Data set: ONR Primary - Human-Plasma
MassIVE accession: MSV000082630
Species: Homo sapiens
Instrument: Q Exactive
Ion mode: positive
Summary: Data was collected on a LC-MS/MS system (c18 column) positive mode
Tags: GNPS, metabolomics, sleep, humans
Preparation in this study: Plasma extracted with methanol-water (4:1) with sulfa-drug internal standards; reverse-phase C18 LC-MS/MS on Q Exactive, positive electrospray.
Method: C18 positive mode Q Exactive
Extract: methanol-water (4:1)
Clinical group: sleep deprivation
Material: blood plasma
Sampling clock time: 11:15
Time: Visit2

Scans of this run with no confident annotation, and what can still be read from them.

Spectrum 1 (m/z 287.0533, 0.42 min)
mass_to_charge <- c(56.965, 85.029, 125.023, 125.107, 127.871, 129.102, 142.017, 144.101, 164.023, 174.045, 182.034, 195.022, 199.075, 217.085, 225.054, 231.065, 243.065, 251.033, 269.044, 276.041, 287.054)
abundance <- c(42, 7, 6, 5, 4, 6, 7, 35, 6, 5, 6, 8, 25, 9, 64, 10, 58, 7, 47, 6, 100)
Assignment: Precursor loses H2O to 269.044, 2 H2O to 251.033. By mass alone: 129.102 C6H13N2O+, 125.023 C6H5O3+, 85.029 C4H5O2+. No confident formula. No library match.

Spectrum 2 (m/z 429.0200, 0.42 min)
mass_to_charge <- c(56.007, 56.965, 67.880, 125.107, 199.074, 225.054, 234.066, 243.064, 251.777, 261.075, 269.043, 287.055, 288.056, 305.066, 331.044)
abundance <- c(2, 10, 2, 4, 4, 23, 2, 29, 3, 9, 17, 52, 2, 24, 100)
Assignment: Precursor loses H3PO4 to 331.044. Tentative formulas, best first: C10H15N4O11P2+ (77% of fragment height). If right, neutral C10H14N4O11P2, [M+H]+. Under C10H15N4O11P2+: assigned ions: 331.044 C10H12N4O7P+, 287.055 C9H12N4O5P+, 261.075 C8H14N4O4P+, 243.064 C8H12N4O3P+. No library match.

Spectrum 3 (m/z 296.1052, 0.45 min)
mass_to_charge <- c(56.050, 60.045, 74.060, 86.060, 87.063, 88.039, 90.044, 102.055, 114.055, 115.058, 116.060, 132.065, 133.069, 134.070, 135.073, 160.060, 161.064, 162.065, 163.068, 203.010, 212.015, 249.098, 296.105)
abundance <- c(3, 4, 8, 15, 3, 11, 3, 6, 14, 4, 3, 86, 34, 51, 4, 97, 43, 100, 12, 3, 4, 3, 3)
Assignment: By mass alone: 132.065 C5H10NO3+, 114.055 C5H8NO2+, 102.055 C4H8NO2+, 88.039 C3H6NO2+, 86.060 C4H8NO+, 74.060 C3H8NO+. No confident formula. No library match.

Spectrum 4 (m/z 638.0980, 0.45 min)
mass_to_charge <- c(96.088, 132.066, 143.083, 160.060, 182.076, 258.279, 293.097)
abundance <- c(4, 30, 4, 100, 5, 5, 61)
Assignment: Tentative formulas, best first: C26H24NO18+ (73% of fragment height). If right, neutral C26H20O18, [M+NH4]+. Under C26H24NO18+: main product ions: 293.097 C22H13O+, 160.060 C6H10NO4+. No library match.

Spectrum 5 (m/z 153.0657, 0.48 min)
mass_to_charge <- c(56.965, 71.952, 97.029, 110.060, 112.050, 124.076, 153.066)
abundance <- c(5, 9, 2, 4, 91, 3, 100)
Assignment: Tentative composition C7H9N2O2+.

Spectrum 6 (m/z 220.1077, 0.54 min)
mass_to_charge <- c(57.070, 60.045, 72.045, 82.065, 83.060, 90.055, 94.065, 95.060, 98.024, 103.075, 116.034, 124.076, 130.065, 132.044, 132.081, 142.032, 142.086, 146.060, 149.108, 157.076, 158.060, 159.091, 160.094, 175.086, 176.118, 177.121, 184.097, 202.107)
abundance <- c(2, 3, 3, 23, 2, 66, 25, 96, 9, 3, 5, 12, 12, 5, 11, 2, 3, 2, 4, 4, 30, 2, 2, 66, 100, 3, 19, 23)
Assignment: Ion C11H14N3O2+, likely [M+H]+ of C11H13N3O2; structure open.
Peaks: 176.118 C10H14N3+ | 175.086 C10H11N2O+ | 158.060 C10H8NO+ | 132.081 C9H10N+ | 132.044 C8H6NO+ | 130.065 C9H8N+ | 124.076 C7H10NO+ | 98.024 C4H4NO2+ | 95.060 C5H7N2+ | 94.065 C6H8N+ | 90.055 C3H8NO2+ | 82.065 C5H8N+

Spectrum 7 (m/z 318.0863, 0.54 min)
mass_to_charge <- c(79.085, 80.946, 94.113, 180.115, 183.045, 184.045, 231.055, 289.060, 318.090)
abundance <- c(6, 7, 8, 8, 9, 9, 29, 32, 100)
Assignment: Tentative formulas, best first: C9H22NO7P2+ (71% of fragment height). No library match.

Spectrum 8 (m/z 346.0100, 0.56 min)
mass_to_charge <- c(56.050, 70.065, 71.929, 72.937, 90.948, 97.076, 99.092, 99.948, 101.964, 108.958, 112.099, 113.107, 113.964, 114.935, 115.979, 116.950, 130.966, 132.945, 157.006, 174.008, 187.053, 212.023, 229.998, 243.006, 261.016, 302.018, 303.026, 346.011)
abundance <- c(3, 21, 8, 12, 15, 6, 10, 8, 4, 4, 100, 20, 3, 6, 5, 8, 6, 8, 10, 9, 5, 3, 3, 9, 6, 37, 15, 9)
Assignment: Probably not a sample metabolite as such: iron adduct ion, FeC10H14N2O8+.

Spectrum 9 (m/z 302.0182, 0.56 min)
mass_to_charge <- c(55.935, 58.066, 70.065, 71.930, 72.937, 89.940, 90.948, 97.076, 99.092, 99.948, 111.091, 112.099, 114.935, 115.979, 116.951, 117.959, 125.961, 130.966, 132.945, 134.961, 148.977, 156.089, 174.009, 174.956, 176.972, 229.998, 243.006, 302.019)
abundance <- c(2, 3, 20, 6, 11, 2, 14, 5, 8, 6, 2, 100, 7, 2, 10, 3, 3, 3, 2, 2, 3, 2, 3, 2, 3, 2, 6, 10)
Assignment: By mass alone: 99.092 C5H11N2+, 97.076 C5H9N2+, 70.065 C4H8N+. No confident formula. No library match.

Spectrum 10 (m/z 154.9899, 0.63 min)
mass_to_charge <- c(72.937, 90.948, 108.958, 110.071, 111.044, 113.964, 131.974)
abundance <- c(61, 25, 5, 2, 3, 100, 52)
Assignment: Reads as inorganic or metal-containing ion.

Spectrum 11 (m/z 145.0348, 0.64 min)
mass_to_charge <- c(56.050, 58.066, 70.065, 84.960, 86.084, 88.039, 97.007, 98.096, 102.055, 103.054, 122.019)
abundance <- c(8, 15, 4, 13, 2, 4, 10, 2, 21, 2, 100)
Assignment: No confident formula. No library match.

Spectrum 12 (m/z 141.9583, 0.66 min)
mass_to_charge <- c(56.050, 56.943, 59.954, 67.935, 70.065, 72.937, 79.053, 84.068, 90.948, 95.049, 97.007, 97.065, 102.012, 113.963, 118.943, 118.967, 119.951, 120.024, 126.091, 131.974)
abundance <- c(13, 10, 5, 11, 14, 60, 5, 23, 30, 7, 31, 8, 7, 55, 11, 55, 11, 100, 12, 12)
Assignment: Reads as inorganic or metal-containing ion.

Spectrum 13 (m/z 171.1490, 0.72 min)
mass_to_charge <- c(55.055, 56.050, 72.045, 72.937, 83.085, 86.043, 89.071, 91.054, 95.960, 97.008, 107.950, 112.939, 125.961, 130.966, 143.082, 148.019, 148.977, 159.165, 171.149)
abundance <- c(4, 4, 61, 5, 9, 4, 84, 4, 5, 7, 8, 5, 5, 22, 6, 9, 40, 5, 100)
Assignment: Tentatively 3-Cyclohexyl-1,1-dimethylurea, CN(C)C(=O)NC1CCCCC1 (C9H18N2O, [M+H]+).
Candidates for C9H18N2O [M+H]+, with the chance of each: 3-Cyclohexyl-1,1-dimethylurea, CN(C)C(=O)NC1CCCCC1 58% | none of these 42%
Peaks: 171.149 precursor | 91.054 C7H7+ | 89.071 C3H9N2O+ | 83.085 C6H11+ | 72.045 C3H6NO+ | 56.050 C3H6N+ | 55.055 C4H7+

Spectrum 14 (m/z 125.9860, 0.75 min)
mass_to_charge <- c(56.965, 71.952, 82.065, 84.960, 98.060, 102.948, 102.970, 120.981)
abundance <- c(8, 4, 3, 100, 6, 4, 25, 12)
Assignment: Probably not a sample metabolite as such: calcium adduct ion, CaC3H4NO2+.

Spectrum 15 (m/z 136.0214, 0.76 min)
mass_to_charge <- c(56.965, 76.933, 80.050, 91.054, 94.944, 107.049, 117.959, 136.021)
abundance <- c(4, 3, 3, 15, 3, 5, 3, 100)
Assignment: Reads as inorganic or metal-containing ion. A better scan would help confirm this.

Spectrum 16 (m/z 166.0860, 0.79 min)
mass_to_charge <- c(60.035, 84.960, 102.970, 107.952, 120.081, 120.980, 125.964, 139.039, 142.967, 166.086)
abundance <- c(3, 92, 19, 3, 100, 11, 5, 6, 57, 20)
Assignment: [M+H]+ of C9H11NO2, probably Phenylalanine, NC(Cc1ccccc1)C(=O)O. Much of the strong signal is not assigned to this ion.

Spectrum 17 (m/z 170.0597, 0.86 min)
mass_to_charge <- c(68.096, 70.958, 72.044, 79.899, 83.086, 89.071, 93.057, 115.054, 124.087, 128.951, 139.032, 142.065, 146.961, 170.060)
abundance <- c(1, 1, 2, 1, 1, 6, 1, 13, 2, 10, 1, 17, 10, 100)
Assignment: Tentatively Indoleacrylic acid, O=C(O)C=Cc1c[nH]c2ccccc12 (C11H9NO2, [M+H-H2O]+).
Candidates for C11H9NO2 [M+H-H2O]+, with the chance of each: Indoleacrylic acid, O=C(O)C=Cc1c[nH]c2ccccc12 61% | 3-amino-2-naphthoic acid, Nc1cc2ccccc2cc1C(=O)O 8% | none of these 31%
Peaks: 170.060 precursor | 142.065 C10H8N+ | 115.054 C9H7+

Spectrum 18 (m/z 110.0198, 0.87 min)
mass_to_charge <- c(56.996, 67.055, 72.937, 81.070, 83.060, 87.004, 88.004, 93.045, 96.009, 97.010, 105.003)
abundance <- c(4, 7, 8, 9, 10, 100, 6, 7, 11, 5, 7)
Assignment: Probably not a sample metabolite as such: magnesium adduct ion, MgC2H4N3O+. A better scan would help confirm this.

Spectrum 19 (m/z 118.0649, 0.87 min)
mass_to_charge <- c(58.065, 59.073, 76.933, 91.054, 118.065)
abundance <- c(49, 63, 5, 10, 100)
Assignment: The ion is C8H8N+.
